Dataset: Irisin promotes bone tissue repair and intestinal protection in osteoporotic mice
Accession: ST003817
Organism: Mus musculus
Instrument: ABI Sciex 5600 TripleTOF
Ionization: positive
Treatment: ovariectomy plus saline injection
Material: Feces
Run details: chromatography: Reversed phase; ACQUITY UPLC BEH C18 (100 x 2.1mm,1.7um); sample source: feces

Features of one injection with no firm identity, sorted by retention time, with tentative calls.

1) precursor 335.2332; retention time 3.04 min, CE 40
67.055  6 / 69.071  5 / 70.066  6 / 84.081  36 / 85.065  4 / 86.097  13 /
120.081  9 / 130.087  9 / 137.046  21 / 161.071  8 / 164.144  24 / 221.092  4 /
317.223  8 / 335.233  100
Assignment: Losses from the precursor: H2O to 317.223. Low-mass fragments fit 164.144 C11H18N+, 130.087 C6H12NO2+, 120.081 C8H10N+, 86.097 C5H12N+, 85.065 C5H9O+, 84.081 C5H10N+, 70.066 C4H8N+, 69.071 C5H9+, 67.055 C5H7+. Formula: undetermined. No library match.

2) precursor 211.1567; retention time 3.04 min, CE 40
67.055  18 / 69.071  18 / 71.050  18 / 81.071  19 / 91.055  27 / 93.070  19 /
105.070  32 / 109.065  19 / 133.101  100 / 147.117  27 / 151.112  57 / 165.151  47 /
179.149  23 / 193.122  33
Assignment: Losses from the precursor: CH2O2 to 165.151. Formula: undetermined. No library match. The spectrum may be mixed.

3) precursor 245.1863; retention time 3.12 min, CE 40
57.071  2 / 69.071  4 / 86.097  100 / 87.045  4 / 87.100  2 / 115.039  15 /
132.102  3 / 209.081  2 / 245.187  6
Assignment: [M+H]+ of C12H24N2O3; a weak lead is H-Leu-Ile-OH, CCC(C)C(NC(=O)C(N)CC(C)C)C(=O)O or something close to it.
Ranked candidates for C12H24N2O3 [M+H]+: Isoleucylisoleucine, CCC(C)C(N)C(=O)NC(C(=O)O)C(C)CC (6%); Leucylleucine, CC(C)CC(N)C(=O)NC(CC(C)C)C(=O)O (5%); H-Leu-Ile-OH, CCC(C)C(NC(=O)C(N)CC(C)C)C(=O)O (5%); H-Ile-Leu-OH, CCC(C)C(N)C(=O)NC(CC(C)C)C(=O)O (4%); none of these (80%)
Fragment ions: 86.097: C5H12N+; 87.045: C4H7O2+; 115.039: C5H7O3+; 245.187: C12H25N2O3+ (precursor)

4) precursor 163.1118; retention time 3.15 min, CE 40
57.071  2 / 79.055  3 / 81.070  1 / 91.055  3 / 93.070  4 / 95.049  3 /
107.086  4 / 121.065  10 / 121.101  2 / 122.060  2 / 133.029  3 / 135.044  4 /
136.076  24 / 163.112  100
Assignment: Best ion formula, uncertain: C11H15O+. Possibly formed in the source.

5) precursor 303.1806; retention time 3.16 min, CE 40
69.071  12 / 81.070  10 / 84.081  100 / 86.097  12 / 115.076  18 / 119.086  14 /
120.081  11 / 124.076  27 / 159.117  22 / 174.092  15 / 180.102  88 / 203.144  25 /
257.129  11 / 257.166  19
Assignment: Low-mass fragments fit 124.076 C7H10NO+, 120.081 C8H10N+, 86.097 C5H12N+, 84.081 C5H10N+, 81.070 C6H9+, 69.071 C5H9+. Candidate ion formulas, none certain: C16H23N4O2+, score 0.14. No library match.

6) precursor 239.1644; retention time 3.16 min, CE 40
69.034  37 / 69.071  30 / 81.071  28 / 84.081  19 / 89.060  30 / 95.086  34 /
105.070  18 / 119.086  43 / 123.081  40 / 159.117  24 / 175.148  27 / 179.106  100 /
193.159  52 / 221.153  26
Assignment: Losses from the precursor: CH2O2 to 193.159, CH2O2 + H2O to 175.148. Low-mass fragments fit 123.081 C8H11O+, 119.086 C9H11+, 105.070 C8H9+, 95.086 C7H11+, 89.060 C4H9O2+, 81.071 C6H9+, 69.071 C5H9+, 69.034 C4H5O+. Formula: undetermined. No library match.

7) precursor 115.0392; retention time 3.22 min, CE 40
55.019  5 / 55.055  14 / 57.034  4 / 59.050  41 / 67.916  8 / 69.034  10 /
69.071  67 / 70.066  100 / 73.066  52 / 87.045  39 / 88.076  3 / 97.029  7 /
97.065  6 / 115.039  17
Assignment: Losses from the precursor: CO to 87.045. Low-mass fragments fit 97.029 C5H5O2+, 87.045 C4H7O2+, 69.034 C4H5O+, 59.050 C3H7O+, 55.055 C4H7+, 55.019 C3H3O+. Formula: undetermined. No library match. The spectrum may be mixed.

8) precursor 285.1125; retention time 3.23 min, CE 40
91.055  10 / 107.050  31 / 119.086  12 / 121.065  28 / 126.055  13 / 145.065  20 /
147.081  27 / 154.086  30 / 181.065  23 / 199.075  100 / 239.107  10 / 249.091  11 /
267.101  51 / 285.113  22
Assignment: Likely formula C17H16O4 ([M+H]+, ion C17H17O4+). The spectrum may be mixed.
Fragment ions: 91.055: C7H7+; 107.050: C7H7O+; 119.086: C9H11+; 121.065: C8H9O+; 145.065: C10H9O+; 147.081: C10H11O+; 181.065: C13H9O+; 199.075: C13H11O2+ (C4H6O2 lost); 239.107: C16H15O2+ (CH2O2 lost); 267.101: C17H15O3+ (H2O lost); 285.113: C17H17O4+ (precursor)

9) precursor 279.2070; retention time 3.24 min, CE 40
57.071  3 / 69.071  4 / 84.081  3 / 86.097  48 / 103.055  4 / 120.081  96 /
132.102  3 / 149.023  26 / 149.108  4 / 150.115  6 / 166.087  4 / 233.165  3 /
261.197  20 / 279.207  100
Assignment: Candidate ion formulas, none certain: C16H27N2O2+, score 0.95. Top candidate: [M+H]+ of C16H26N2O2. Assuming C16H27N2O2+: assigned ions: 261.197 C16H25N2O+, 166.087 C9H12NO2+, 149.108 C9H13N2+, 120.081 C8H10N+, 103.055 C8H7+, 86.097 C5H12N+. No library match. The spectrum may be mixed.

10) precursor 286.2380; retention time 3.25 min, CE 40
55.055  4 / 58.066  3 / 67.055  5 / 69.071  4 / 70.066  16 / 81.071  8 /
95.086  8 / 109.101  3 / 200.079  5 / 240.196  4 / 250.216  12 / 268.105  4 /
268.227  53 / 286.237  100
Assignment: Low-mass fragments fit 109.101 C8H13+, 95.086 C7H11+, 81.071 C6H9+, 70.066 C4H8N+, 69.071 C5H9+, 67.055 C5H7+, 58.066 C3H8N+, 55.055 C4H7+. Formula: undetermined. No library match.

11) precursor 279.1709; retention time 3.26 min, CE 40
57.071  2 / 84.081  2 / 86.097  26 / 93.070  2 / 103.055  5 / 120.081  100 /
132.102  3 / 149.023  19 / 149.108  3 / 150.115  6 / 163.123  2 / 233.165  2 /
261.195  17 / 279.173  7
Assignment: [M+H]+ of C15H22N2O3; a weak lead is H-Ile-Phe, CCC(C)C(N)C(=O)NC(Cc1ccccc1)C(=O)O or something close to it. The spectrum may be mixed.
Ranked candidates for C15H22N2O3 [M+H]+: H-Leu-Phe-OH, CC(C)CC(N)C(=O)NC(Cc1ccccc1)C(=O)O (12%); H-Phe-Leu-OH, CC(C)CC(NC(=O)C(N)Cc1ccccc1)C(=O)O (6%); H-Ile-Phe, CCC(C)C(N)C(=O)NC(Cc1ccccc1)C(=O)O (5%); Phenylalanylisoleucine, CCC(C)C(NC(=O)C(N)Cc1ccccc1)C(=O)O (3%); none of these (74%)
Fragment ions: 86.097: C5H12N+; 103.055: C8H7+; 120.081: C8H10N+; 149.023: C8H5O3+; 279.173: C15H23N2O3+ (precursor)

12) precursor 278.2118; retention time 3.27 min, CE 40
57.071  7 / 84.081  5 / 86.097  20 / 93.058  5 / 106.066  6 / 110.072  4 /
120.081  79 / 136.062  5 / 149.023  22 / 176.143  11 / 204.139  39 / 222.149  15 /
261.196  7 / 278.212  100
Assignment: Best ion formula, uncertain: C17H28NO2+.
Fragment ions: 57.071: C4H9+; 84.081: C5H10N+; 86.097: C5H12N+; 106.066: C7H8N+; 120.081: C8H10N+; 176.143: C12H18N+; 204.139: C13H18NO+ (C4H10O lost); 222.149: C13H20NO2+ (C4H8 lost); 278.212: C17H28NO2+ (precursor)

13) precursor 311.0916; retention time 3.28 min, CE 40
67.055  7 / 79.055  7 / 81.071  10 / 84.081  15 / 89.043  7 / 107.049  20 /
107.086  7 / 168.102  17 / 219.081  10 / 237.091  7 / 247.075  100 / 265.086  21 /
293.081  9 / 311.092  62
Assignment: Low-mass fragments fit 107.086 C8H11+, 107.049 C7H7O+, 84.081 C5H10N+, 81.071 C6H9+, 79.055 C6H7+, 67.055 C5H7+. Candidate ion formulas, none certain: C10H19N2O7S+, score 0.37. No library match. The spectrum may be mixed.

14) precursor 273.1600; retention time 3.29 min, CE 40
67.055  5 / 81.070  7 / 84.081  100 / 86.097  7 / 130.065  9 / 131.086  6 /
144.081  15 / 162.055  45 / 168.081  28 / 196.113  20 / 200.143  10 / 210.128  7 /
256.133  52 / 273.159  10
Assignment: Best ion formula, uncertain: C16H21N2O2+. The spectrum may be mixed.
Fragment ions: 67.055: C5H7+; 81.070: C6H9+; 84.081: C5H10N+; 86.097: C5H12N+; 130.065: C9H8N+; 131.086: C10H11+; 144.081: C10H10N+; 162.055: C9H8NO2+; 168.081: C12H10N+; 196.113: C14H14N+ (C2H7NO2 lost); 200.143: C14H18N+ (C2H3NO2 lost); 210.128: C15H16N+ (CH5NO2 lost); 273.159: C16H21N2O2+ (precursor)

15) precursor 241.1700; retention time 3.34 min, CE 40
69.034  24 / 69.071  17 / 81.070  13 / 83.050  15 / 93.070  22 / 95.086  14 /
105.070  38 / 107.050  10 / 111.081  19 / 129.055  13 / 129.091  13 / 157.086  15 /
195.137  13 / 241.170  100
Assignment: Low-mass fragments fit 105.070 C8H9+, 95.086 C7H11+, 93.070 C7H9+, 81.070 C6H9+, 69.071 C5H9+. Formula: undetermined. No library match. The spectrum may be mixed.
